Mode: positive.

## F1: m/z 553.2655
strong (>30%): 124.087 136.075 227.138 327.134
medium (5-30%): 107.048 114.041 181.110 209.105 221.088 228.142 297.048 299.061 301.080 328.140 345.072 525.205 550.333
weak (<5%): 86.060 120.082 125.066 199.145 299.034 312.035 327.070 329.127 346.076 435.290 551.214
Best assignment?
C29H37N4O7+; most likely C29H36N4O7 as [M+H]+. No structure assigned. Confidence 0.80. Observed at 1.8 min.
Peak assignments: 86.060 C4H8NO+; 107.048 C7H7O+; 124.087 C6H10N3+; 136.075 C8H10NO+; 199.145 C10H19N2O2+; 221.088 C6H13N4O5+; 227.138 C11H19N2O3+; 301.080 C15H13N2O5+; 327.070 C15H11N4O5+; 327.134 C18H19N2O4+; 329.127 C21H17N2O2+; 345.072 C16H13N2O7+

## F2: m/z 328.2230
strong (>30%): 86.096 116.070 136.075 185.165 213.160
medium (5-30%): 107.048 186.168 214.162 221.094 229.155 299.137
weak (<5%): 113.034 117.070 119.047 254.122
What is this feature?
Tentatively Ile-Val-Pro, CCC(C)C(N)C(=O)NC(C(=O)N1CCCC1C(=O)O)C(C)C or a related isomer (C16H29N3O4, [M+H]+). Likely class: Carboxylic acids and derivatives. Confidence 0.52. Observed at 1.8 min.
Peak assignments: 86.096 C5H12N+; 107.048 C7H7O+; 116.070 C5H10NO2+; 117.070 C9H9+; 136.075 C8H10NO+ (C8H20N2O3 lost); 185.165 C10H21N2O+ (C6H9NO3 lost); 213.160 C11H21N2O2+ (C5H9NO2 lost)
Possible structures for C16H29N3O4 [M+H]+ (probability): Val-Leu-Pro, CC(C)CC(NC(=O)C(N)C(C)C)C(=O)N1CCCC1C(=O)O, p=0.29; Val-Ile-Pro, CCC(C)C(NC(=O)C(N)C(C)C)C(=O)N1CCCC1C(=O)O, p=0.14; Ile-Val-Pro, CCC(C)C(N)C(=O)NC(C(=O)N1CCCC1C(=O)O)C(C)C, p=0.06; Leu-Val-Pro, CC(C)CC(N)C(=O)NC(C(=O)N1CCCC1C(=O)O)C(C)C, p=0.05; other, p=0.46

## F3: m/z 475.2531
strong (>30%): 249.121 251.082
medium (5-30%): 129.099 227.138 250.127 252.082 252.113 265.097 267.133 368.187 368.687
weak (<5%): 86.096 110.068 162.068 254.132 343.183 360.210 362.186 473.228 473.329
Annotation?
Composition C22H36N4NaO6+; not identified further. A better scan would help confirm this. Confidence 0.91. Observed at 1.8 min.
Peak assignments: 86.096 C5H12N+; 110.068 C3H9N3Na+; 227.138 C11H19N2O3+; 249.121 C11H18N2NaO3+; 252.113 C15H14N3O+; 267.133 C13H19N2O4+

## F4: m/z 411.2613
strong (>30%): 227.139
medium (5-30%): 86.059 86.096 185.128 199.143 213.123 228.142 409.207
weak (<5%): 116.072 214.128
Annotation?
C20H35N4O5+; most likely C20H34N4O5 as [M+H]+. No structure assigned. Confidence 0.85. Observed at 1.8 min.
Peak assignments: 86.096 C5H12N+; 185.128 C9H17N2O2+; 199.143 C10H19N2O2+; 213.123 C10H17N2O3+ (C10H18N2O2 lost); 227.139 C11H19N2O3+ (C9H16N2O2 lost)

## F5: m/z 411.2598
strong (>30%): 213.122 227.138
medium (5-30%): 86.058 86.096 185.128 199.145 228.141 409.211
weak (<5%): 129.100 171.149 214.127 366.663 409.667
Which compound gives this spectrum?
C20H35N4O5+; most likely C20H34N4O5 as [M+H]+. No structure assigned. Confidence 0.85. Observed at 1.9 min.
Peak assignments: 86.096 C5H12N+; 171.149 C9H19N2O+; 185.128 C9H17N2O2+; 213.122 C10H17N2O3+ (C10H18N2O2 lost); 227.138 C11H19N2O3+ (C9H16N2O2 lost)

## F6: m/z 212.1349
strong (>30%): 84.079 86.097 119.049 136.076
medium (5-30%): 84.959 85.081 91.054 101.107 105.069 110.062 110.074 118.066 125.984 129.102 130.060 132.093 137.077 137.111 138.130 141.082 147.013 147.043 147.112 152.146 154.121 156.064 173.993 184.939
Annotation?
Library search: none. No confident formula. By mass alone: 147.112 C6H15N2O2+, 101.107 C5H13N2+. Observed at 1.9 min.

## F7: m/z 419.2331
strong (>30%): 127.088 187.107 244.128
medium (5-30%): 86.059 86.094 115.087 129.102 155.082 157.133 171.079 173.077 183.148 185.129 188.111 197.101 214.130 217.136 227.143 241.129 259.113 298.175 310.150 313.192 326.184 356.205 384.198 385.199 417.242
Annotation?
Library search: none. No confident formula. By mass alone: 129.102 C6H13N2O+, 115.087 C5H11N2O+, 86.059 C4H8NO+. Observed at 1.9 min.

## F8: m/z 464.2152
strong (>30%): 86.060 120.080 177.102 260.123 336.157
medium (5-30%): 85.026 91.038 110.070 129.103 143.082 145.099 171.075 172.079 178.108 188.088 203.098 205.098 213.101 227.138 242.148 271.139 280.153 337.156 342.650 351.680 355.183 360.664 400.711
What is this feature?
C21H30N5O7+; most likely C21H29N5O7 as [M+H]+. No structure assigned. A better scan would help confirm this. Confidence 0.83. Observed at 1.9 min.
Peak assignments: 86.060 C4H8NO+; 91.038 C3H7O3+; 129.103 C6H13N2O+; 143.082 C6H11N2O2+; 171.075 C7H11N2O3+; 177.102 C10H13N2O+; 178.108 C8H12N5+; 213.101 C13H13N2O+; 227.138 C11H19N2O3+; 242.148 C11H20N3O3+; 260.123 C10H18N3O5+; 271.139 C11H19N4O4+ (C10H11NO3 lost); 280.153 C15H22NO4+ (C6H8N4O3 lost)
Possible structures for C21H29N5O7 [M+H]+ (probability): CC(NC(=O)CNC(=O)C1CC(O)CN1C(=O)C(Cc1ccccc1)NC(=O)CN)C(=O)O (in silico), p=0.14; other, p=0.86

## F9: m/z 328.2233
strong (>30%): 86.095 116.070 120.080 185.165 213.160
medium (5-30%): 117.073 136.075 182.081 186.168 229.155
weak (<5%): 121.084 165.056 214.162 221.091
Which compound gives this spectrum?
Tentatively Ile-Val-Pro, CCC(C)C(N)C(=O)NC(C(=O)N1CCCC1C(=O)O)C(C)C or a related isomer (C16H29N3O4, [M+H]+). Likely class: Carboxylic acids and derivatives. Confidence 0.52. Observed at 1.9 min.
Peak assignments: 86.095 C5H12N+; 116.070 C5H10NO2+; 136.075 C8H10NO+ (C8H20N2O3 lost); 182.081 C9H12NO3+ (C7H18N2O lost); 185.165 C10H21N2O+ (C6H9NO3 lost); 213.160 C11H21N2O2+ (C5H9NO2 lost)
Possible structures for C16H29N3O4 [M+H]+ (probability): Val-Leu-Pro, CC(C)CC(NC(=O)C(N)C(C)C)C(=O)N1CCCC1C(=O)O, p=0.29; Val-Ile-Pro, CCC(C)C(NC(=O)C(N)C(C)C)C(=O)N1CCCC1C(=O)O, p=0.14; Ile-Val-Pro, CCC(C)C(N)C(=O)NC(C(=O)N1CCCC1C(=O)O)C(C)C, p=0.06; Leu-Val-Pro, CC(C)CC(N)C(=O)NC(C(=O)N1CCCC1C(=O)O)C(C)C, p=0.05; other, p=0.46

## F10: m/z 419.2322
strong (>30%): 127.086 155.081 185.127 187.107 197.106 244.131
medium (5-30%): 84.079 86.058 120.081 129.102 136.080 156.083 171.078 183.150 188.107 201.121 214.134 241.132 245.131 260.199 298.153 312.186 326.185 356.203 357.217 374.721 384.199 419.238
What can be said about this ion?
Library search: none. No confident formula. By mass alone: 127.086 C6H11N2O+. Observed at 1.9 min.

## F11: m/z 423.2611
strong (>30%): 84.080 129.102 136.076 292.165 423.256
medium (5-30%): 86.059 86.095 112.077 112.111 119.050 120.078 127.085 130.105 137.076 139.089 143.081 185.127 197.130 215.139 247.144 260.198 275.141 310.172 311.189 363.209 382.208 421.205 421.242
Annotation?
Ion formula probably C21H35N4O5+. A better scan would help confirm this. Confidence 0.81. Observed at 1.9 min.
Peak assignments: 84.080 C5H10N+; 112.111 C7H14N+; 129.102 C6H13N2O+; 136.076 C8H10NO+; 143.081 C6H11N2O2+; 215.139 C10H19N2O3+; 247.144 C14H19N2O2+ (C7H16N2O3 lost); 292.165 C15H22N3O3+ (C6H13NO2 lost); 423.256 precursor
Possible structures for C21H34N4O5 [M+H]+ (probability): Tyr-Lys-Leu, CC(C)CC(NC(=O)C(CCCCN)NC(=O)C(N)Cc1ccc(O)cc1)C(=O)O, p=0.10; Tyr-Lys-Ile, CCC(C)C(NC(=O)C(CCCCN)NC(=O)C(N)Cc1ccc(O)cc1)C(=O)O, p=0.08; Lys-Tyr-Ile, CCC(C)C(NC(=O)C(Cc1ccc(O)cc1)NC(=O)C(N)CCCCN)C(=O)O, p=0.06; Lys-Tyr-Leu, CC(C)CC(NC(=O)C(Cc1ccc(O)cc1)NC(=O)C(N)CCCCN)C(=O)O, p=0.05; other, p=0.71

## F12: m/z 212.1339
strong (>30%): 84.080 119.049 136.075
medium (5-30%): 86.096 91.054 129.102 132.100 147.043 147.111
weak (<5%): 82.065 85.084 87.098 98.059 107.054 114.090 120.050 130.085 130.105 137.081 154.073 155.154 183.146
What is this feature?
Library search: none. No confident formula. Observed at 1.9 min.

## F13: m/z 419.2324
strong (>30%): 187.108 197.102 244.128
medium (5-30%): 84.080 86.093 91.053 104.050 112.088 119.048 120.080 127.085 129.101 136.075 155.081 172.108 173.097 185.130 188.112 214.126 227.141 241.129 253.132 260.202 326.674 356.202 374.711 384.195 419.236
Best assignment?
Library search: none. No confident formula. Precursor loses H2O + NH3 to 384.195. By mass alone: 91.053 C7H7+, 84.080 C5H10N+. Observed at 1.9 min.

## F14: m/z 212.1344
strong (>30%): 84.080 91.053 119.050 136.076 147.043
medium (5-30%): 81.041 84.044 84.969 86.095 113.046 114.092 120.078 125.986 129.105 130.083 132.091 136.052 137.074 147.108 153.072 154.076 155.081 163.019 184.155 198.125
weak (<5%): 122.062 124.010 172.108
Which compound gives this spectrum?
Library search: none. No confident formula. By mass alone: 84.080 C5H10N+. Observed at 1.9 min.

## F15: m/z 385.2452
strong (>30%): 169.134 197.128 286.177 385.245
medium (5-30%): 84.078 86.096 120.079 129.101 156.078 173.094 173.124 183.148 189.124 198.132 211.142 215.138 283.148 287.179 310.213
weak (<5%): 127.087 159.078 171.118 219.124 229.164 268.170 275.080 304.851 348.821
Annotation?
C18H33N4O5+; most likely C18H32N4O5 as [M+H]+. No structure assigned. Likely class: Polypeptides. A better scan would help confirm this. Confidence 0.92. Observed at 2.0 min.
Peak assignments: 86.096 C5H12N+; 183.148 C10H19N2O+; 197.128 C10H17N2O2+ (C8H16N2O3 lost); 215.138 C10H19N2O3+ (C8H14N2O2 lost); 385.245 precursor

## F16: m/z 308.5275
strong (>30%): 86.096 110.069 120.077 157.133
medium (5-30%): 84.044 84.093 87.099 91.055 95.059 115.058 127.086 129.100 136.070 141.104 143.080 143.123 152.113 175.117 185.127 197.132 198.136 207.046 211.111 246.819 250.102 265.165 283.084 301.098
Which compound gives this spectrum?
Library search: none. No confident formula. By mass alone: 86.096 C5H12N+, 84.044 C4H6NO+. Observed at 2.0 min.

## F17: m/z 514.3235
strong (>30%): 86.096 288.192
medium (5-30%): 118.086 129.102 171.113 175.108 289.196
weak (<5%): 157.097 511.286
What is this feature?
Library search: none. No confident formula. By mass alone: 129.102 C6H13N2O+, 118.086 C5H12NO2+, 86.096 C5H12N+. Observed at 2.0 min.

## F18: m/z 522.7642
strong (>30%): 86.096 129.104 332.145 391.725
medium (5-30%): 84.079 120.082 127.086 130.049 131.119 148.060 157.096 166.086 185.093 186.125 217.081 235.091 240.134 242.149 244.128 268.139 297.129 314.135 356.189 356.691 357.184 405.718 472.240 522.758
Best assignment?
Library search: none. No confident formula. By mass alone: 130.049 C5H8NO3+, 127.086 C6H11N2O+, 86.096 C5H12N+. Observed at 2.0 min.

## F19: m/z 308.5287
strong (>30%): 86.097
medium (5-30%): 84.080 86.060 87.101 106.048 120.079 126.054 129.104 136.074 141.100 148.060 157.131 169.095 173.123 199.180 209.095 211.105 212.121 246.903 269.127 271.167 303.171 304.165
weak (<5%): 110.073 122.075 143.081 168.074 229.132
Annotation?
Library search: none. No confident formula. By mass alone: 86.097 C5H12N+, 86.060 C4H8NO+, 84.080 C5H10N+. Observed at 2.0 min.

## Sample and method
Mass spectrometer: maXis
Study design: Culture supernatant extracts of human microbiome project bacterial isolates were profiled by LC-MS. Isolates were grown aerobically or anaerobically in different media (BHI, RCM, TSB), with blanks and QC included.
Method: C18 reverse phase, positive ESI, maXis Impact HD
Run type: blank
Title: HMP cultures full set
